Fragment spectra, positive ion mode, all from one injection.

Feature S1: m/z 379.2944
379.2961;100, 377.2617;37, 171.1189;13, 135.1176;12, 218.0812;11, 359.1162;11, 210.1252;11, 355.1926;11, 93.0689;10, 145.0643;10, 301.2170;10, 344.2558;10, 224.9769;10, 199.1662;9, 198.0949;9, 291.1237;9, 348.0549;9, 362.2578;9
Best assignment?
Best ion formula, uncertain: C22H39N2O3+. This scan alone may not settle the call. It comes off at 301 s.

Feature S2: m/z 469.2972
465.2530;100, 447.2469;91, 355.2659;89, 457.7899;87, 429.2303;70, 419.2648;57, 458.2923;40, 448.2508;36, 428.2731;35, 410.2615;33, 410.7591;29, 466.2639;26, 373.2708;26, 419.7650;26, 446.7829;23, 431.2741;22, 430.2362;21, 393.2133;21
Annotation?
Best ion formula, uncertain: C27H42NaO5+. Another ion of the same compound would help confirm this. Much of the strong signal is not assigned to this ion. It comes off at 303 s.

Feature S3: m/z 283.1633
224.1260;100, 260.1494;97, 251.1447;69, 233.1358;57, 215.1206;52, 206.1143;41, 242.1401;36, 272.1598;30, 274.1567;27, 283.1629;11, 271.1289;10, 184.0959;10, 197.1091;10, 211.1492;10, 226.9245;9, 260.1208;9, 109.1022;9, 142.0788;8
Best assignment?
Best ion formula, uncertain: C12H24N2NaO4+. This scan alone may not settle the call. Much of the strong signal is not assigned to this ion. It comes off at 304 s.

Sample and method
Species: Mus musculus
MS platform: maXis
Health: obese, CD8KO
Strain: C57Bl/6
Material: feces
Treatment: normal chow diet
Extract: ethanol-water (9:1)
Method: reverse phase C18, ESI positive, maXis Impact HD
Antibiotics: none
Genotype: Cd8a knockout
Time: 6 months
Project: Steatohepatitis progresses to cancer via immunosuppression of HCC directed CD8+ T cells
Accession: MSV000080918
